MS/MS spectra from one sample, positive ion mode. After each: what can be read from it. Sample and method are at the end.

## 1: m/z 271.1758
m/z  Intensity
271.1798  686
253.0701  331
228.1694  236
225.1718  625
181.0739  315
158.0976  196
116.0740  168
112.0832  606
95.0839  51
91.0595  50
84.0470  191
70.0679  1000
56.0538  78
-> Losses from the precursor: CH2O2 to 225.1718. Retention 285 s.

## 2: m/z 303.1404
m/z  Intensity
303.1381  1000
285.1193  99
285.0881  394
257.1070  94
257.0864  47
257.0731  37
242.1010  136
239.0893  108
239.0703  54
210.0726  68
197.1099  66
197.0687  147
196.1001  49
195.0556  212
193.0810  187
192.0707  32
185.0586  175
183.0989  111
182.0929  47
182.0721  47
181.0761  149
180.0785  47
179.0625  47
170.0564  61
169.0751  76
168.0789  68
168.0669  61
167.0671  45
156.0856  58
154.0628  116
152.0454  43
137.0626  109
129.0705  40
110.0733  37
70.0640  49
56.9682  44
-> Small ions: 152.0454 C6H6N3O2+, 129.0705 C10H9+. Retention 285 s.

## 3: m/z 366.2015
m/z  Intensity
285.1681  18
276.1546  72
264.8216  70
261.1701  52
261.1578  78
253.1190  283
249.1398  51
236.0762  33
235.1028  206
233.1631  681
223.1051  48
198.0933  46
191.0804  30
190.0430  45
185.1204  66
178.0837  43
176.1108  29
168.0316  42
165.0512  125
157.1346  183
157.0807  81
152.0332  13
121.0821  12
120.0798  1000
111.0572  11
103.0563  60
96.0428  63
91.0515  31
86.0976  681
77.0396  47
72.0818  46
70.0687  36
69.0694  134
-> Ion formula C18H28N3O5+; adduct and structure open. Likely class: Polypeptides. (p = 1.00). Retention 285 s.
Peak formulas, by exact mass: 69.0694 = C5H9+; 72.0818 = C4H10N+; 77.0396 = C6H5+; 86.0976 = C5H12N+; 157.1346 = C8H17N2O+; 165.0512 = C4H9N2O5+; 249.1398 = C17H17N2+; 253.1190 = C12H17N2O4+; 261.1701 = C13H25O5+; 276.1546 = C11H22N3O5+ (loss of C7H6)

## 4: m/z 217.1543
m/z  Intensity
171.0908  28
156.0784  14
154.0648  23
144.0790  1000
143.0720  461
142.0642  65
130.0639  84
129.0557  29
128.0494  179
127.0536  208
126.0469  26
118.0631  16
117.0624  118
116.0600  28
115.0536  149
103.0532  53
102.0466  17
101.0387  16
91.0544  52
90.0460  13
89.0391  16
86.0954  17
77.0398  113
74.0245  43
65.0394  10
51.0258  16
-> Best ion formula, uncertain: C10H21N2O3+. The call may need more than this one scan. (p = 0.65). Retention 286 s.
Peak formulas, by exact mass: 74.0245 = C2H4NO2+; 91.0544 = C7H7+; 115.0536 = C9H7+

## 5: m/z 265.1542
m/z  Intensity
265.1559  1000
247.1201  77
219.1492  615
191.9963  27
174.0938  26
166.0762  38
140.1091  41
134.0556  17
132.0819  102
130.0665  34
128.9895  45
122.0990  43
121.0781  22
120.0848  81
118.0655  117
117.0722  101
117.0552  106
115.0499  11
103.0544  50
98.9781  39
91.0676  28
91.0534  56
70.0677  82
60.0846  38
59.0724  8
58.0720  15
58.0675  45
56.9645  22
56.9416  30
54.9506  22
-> C14H21N2O3+; most likely C14H20N2O3 as [M+H]+. No structure assigned. (p = 0.78). Retention 286 s.
Peak formulas, by exact mass: 91.0534 = C7H7+; 103.0544 = C8H7+; 117.0552 = C5H9O3+; 118.0655 = C8H8N+; 132.0819 = C9H10N+; 219.1492 = C13H19N2O+ (loss of CH2O2); 247.1201 = C14H17NO3+•; 265.1559 = C14H21N2O3+ precursor

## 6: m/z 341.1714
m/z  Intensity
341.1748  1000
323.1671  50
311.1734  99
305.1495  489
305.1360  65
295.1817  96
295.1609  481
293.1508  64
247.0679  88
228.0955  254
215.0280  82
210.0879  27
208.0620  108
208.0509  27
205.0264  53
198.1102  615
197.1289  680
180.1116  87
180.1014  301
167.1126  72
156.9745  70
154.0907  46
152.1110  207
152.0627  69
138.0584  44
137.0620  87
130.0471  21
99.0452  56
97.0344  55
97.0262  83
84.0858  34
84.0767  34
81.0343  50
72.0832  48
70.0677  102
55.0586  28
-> Small ions: 99.0452 C5H7O2+, 81.0343 C5H5O+. Retention 286 s.

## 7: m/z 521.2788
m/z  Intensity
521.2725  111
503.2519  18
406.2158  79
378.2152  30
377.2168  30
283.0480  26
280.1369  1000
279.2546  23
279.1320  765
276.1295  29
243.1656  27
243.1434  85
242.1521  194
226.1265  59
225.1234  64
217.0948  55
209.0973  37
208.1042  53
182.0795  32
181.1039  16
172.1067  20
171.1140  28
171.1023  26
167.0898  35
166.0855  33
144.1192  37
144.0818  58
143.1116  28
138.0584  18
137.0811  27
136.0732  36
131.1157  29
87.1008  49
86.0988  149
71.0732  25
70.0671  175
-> C25H38N5O7+; most likely C25H37N5O7 as [M+H]+. No structure assigned. What was isolated is the M+1 isotope of that ion. (p = 0.86). Retention 286 s.

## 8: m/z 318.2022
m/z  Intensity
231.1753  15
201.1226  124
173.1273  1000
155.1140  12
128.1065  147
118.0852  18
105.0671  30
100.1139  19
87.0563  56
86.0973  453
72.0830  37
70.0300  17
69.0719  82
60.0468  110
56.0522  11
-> Best ion formula, uncertain: C14H28N3O5+. The call may need more than this one scan. Retention 287 s.

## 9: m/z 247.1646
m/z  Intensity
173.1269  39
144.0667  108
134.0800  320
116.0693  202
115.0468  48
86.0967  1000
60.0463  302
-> C11H23N2O4+; most likely C11H22N2O4 as [M+H]+. No structure assigned. Likely class: Carboxylic acids and derivatives. This scan alone may not settle the call. (p = 0.76). Retention 288 s.
Peak formulas, by exact mass: 86.0967 = C5H12N+; 144.0667 = C6H10NO3+

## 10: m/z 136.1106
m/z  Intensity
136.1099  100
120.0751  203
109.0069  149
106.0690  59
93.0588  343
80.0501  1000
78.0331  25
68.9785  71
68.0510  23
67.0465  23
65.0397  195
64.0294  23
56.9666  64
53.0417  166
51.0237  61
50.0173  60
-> Unassigned. Retention 290 s.

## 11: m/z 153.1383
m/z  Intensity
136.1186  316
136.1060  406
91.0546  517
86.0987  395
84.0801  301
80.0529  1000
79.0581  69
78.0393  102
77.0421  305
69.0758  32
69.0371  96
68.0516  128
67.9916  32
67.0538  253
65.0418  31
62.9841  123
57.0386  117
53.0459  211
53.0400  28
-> Best ion formula, uncertain: C9H17N2+. Much of the strong signal is not assigned to this ion. Retention 290 s.

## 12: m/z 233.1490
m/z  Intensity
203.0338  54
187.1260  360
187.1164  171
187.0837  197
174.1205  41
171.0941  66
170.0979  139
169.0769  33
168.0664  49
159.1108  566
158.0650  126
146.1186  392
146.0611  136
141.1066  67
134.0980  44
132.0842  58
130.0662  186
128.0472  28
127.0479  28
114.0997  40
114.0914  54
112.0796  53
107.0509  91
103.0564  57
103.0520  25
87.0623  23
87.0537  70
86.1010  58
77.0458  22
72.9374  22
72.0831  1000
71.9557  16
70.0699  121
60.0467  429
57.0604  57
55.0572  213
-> Best ion formula, uncertain: C10H21N2O4+. The call may need more than this one scan. Much of the strong signal is not assigned to this ion. Retention 290 s.

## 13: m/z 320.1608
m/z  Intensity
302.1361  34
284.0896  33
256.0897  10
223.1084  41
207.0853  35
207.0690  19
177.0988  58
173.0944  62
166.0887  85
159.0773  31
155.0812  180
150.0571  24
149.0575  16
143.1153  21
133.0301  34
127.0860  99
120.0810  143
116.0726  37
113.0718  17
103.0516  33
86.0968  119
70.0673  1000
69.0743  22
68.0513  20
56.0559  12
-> Best ion formula, uncertain: C16H22N3O4+. This scan alone may not settle the call. Much of the strong signal is not assigned to this ion. Retention 290 s.

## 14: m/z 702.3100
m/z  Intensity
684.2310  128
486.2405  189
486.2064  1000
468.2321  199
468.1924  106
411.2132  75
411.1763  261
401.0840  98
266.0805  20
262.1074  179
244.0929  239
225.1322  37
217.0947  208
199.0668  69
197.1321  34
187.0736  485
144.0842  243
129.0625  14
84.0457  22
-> No annotation. Retention 290 s.

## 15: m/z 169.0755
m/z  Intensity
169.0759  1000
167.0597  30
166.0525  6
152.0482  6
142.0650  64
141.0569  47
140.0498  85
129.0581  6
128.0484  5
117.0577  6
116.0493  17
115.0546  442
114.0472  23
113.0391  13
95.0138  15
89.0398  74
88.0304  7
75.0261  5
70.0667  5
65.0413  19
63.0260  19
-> [M+H]+ of C11H8N2; probably 5-Carboline, c1ccc2c(c1)[nH]c1ccncc12 or a near isomer. Likely class: Indoles and derivatives. (p = 0.74). Retention 291 s.
Peak formulas, by exact mass: 89.0398 = C7H5+ (loss of C4H4N2); 115.0546 = C9H7+ (loss of C2H2N2); 140.0498 = C10H6N+ (loss of CH3N); 141.0569 = C10H7N+•; 142.0650 = C10H8N+ (loss of HCN); 169.0759 = C11H9N2+ precursor
Ranked candidates for C11H8N2 [M+H]+: Norharman, c1ccc2c(c1)[nH]c1cnccc12 (30%); 5-Carboline, c1ccc2c(c1)[nH]c1ccncc12 (5%); not listed (65%)

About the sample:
Source given for the study: vinegar
Instrument: Agilent 5977B,  TripleTOF5600
Material: commercial vinegar
Project: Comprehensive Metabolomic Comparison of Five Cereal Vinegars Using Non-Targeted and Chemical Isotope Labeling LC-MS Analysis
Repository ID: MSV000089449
